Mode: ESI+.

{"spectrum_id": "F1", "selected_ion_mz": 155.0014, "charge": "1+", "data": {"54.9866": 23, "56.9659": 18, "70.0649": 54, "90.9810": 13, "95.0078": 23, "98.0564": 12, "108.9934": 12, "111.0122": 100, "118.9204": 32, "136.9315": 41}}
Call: Neutral losses: CO2 to 111.0122. It comes off at 3.7 min.

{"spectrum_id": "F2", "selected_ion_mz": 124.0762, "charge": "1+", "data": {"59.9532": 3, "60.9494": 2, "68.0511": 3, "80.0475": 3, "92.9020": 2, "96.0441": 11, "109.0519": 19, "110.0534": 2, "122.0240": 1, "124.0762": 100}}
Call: Neutral losses: C2H4 to 96.0441. Tentative composition C7H10NO+. The call may need more than this one scan. (p = 0.84). It comes off at 3.7 min.

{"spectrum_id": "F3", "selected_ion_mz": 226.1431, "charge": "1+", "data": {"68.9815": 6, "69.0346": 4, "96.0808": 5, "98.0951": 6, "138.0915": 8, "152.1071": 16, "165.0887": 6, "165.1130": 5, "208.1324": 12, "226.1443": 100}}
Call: Neutral losses: H2O to 208.1324. Candidate ion formulas, none certain: C12H20NO3+, score 0.52. It comes off at 3.7 min.

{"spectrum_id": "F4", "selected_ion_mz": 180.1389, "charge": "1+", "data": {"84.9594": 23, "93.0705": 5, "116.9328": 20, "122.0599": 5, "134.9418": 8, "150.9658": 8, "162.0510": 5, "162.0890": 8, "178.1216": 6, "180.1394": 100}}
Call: Fragments: 122.0599 C7H8NO+, 93.0705 C7H9+. Tentative composition C11H18NO+. It comes off at 3.7 min.

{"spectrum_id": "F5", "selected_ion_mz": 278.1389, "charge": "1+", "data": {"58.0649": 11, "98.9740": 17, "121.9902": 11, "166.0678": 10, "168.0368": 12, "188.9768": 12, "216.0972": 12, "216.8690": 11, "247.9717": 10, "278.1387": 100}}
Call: Not annotated. It comes off at 3.8 min.

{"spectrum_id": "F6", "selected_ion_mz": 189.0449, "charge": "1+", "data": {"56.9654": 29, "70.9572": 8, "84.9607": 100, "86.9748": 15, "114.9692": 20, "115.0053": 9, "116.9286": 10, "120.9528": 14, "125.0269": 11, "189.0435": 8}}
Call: Likely calcium adduct ion: CaC6H13O4+. (p = 0.72). It comes off at 3.8 min.

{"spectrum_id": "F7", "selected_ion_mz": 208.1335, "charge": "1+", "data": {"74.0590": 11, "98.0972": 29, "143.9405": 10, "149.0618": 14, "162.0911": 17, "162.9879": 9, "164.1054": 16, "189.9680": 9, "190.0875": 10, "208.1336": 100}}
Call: Neutral losses: C2H6O to 162.0911. Fragments: 162.0911 C10H12NO+, 98.0972 C6H12N+. Ion formula C12H18NO2+; adduct and structure open. It comes off at 3.8 min.

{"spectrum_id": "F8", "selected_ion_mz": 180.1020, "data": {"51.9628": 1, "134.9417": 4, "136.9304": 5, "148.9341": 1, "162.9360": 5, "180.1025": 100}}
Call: Tentative composition C10H14NO2+. It comes off at 3.8 min.

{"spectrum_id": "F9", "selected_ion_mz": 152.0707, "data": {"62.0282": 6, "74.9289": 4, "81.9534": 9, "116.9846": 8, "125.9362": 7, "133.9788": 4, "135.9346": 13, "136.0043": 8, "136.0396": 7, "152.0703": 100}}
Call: Ion C8H10NO2+, likely [M+H]+ of C8H9NO2; structure open. It comes off at 3.8 min.

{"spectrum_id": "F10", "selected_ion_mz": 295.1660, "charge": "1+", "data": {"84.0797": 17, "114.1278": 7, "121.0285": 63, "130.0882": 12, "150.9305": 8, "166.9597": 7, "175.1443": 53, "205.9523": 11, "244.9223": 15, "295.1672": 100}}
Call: Ion C15H23N2O4+, likely [M+H]+ of C15H22N2O4; structure open. (p = 0.84). It comes off at 3.9 min.

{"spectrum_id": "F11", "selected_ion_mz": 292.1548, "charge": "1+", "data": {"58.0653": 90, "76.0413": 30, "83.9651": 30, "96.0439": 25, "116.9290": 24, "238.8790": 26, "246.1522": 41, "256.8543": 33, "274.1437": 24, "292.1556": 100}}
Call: Neutral losses: H2O to 274.1437. Peaks explained: 96.0439 C5H6NO+, 58.0653 C3H8N+. Tentative composition C16H22NO4+. Much of the strong signal is not assigned to this ion. It comes off at 3.9 min.

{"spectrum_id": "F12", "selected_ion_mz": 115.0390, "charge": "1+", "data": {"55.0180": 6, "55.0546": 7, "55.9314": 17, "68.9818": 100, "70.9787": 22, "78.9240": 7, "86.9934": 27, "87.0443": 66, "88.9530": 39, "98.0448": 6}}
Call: Neutral losses: CO to 87.0443. Main product ions: 87.0443 C4H7O2+, 55.0180 C3H3O+. Ion C5H7O3+, likely [M+H]+ of C5H6O3; structure open. Much of the strong signal is not assigned to this ion. It comes off at 3.9 min.

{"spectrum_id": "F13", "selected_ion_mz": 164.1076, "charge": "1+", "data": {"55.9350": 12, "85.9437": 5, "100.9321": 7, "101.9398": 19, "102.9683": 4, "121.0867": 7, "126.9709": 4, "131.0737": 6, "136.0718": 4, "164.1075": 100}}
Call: Tentative composition C10H14NO+. It comes off at 3.9 min.

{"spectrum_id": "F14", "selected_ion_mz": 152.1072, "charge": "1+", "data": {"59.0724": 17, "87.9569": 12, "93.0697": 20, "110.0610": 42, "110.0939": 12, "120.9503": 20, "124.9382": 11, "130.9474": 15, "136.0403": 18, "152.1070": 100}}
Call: Neutral losses: C3H6 to 110.0610. Ion C9H14NO+, likely [M+H]+ of C9H13NO; structure open. It comes off at 3.9 min.

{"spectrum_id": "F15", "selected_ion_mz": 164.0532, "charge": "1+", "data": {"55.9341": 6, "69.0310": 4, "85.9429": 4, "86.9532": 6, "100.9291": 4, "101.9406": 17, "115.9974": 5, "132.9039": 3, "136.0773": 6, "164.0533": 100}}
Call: Unassigned. It comes off at 4.0 min.

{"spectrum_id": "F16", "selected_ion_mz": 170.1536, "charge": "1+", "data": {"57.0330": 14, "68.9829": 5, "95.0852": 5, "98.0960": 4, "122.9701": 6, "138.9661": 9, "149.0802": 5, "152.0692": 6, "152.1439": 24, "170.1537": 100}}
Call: Neutral losses: H2O to 152.1439. Tentative composition C10H20NO+. (p = 0.84). It comes off at 4.0 min.
Possible structures for C10H19NO [M+H]+ (probability): Lupinine, OCC1CCCN2CCCCC12, p=22%; 2-azaspiro[5.5]undecan-7-ol, OC1CCCCC12CCCNC2, p=5%; not listed, p=73%

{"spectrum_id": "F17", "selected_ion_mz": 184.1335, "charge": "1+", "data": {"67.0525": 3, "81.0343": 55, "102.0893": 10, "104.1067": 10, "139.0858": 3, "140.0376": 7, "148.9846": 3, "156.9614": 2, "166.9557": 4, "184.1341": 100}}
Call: Ion C10H18NO2+, likely [M+H]+ of C10H17NO2; structure open. (p = 0.89). It comes off at 4.1 min.

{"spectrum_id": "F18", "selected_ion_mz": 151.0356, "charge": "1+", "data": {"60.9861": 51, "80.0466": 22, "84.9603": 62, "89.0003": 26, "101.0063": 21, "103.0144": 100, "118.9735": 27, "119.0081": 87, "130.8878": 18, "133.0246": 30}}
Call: Neutral losses: H2O to 133.0246, CH4O to 119.0081. It comes off at 4.1 min.

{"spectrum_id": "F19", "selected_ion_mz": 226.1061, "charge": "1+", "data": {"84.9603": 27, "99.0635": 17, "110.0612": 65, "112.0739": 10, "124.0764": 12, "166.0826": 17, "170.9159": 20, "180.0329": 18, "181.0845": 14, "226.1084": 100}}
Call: Neutral losses: CH3NO to 181.0845. It comes off at 4.1 min.

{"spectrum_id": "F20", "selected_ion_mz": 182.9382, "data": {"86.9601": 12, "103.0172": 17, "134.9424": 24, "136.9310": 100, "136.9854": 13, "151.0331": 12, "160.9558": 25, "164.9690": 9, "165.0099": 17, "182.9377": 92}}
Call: Tentative composition C5H2ClNaO2P+. This scan alone may not settle the call. It comes off at 4.2 min.

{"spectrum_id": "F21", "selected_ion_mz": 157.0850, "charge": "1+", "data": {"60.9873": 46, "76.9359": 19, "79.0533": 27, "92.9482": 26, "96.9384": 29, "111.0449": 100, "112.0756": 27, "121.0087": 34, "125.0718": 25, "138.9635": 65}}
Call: No confident match or formula. It comes off at 4.2 min.

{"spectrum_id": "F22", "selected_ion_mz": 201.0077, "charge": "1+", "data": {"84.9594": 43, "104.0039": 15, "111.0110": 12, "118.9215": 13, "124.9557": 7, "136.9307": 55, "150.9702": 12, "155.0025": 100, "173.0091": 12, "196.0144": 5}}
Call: Likely calcium adduct ion: CaC3H12NO4Cl+. (p = 0.57). It comes off at 4.2 min.

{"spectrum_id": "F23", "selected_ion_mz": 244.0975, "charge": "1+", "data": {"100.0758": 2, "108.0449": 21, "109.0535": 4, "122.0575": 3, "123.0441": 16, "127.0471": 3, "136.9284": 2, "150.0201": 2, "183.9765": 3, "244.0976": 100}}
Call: Tentative composition C14H14NO3+. The call may need more than this one scan. (p = 0.58). It comes off at 4.2 min.

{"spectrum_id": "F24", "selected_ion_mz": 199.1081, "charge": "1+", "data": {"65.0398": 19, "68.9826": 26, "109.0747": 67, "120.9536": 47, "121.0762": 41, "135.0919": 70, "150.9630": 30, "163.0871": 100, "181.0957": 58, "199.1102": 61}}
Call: Neutral losses: 2 H2O to 163.0871, CH2O2 + H2O to 135.0919. It comes off at 4.3 min.

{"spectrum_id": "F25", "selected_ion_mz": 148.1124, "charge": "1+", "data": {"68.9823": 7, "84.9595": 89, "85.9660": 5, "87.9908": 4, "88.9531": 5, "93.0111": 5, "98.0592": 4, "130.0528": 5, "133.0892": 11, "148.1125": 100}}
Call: Ion C10H14N+, likely [M+H]+ of C10H13N; structure open. It comes off at 4.3 min.

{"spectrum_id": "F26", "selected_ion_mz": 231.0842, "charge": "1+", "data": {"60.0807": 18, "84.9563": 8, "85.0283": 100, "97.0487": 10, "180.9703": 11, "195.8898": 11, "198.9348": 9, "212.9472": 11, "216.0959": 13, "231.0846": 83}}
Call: No annotation. It comes off at 4.3 min.

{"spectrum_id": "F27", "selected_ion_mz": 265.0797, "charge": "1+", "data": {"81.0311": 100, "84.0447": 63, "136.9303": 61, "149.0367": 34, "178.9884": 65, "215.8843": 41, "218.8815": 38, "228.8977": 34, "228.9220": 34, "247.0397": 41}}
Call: No confident match or formula. It comes off at 4.4 min.

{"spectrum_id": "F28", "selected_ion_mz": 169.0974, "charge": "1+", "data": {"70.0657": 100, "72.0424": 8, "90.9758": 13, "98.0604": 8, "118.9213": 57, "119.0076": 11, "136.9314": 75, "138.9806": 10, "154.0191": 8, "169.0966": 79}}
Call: Ion C8H13N2O2+, likely [M+H]+ of C8H12N2O2; structure open. It comes off at 4.4 min.

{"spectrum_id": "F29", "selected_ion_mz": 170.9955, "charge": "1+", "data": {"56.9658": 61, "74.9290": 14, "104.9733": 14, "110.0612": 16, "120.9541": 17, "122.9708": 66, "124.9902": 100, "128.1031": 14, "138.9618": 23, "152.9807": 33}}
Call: Neutral losses: CH2O2 to 124.9902. It comes off at 4.5 min.

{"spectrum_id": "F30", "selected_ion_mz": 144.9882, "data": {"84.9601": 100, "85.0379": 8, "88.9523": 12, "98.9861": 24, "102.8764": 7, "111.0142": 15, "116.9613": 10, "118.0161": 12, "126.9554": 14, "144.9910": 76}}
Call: Likely inorganic or metal-containing ion. (p = 0.80). It comes off at 4.6 min.

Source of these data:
Source: Mus musculus
Mass spectrometer: 6545 Q-TOF LC/MS
Sample: latitude and longitude as deposited: 40.00 N, 83.02 W; material: bronchoalveolar lavage fluid; extract: chloroform-methanol-water (1:3:1); health: ARDS model; treatment: LPS ARDS plus IL10 engineered EVs
Study: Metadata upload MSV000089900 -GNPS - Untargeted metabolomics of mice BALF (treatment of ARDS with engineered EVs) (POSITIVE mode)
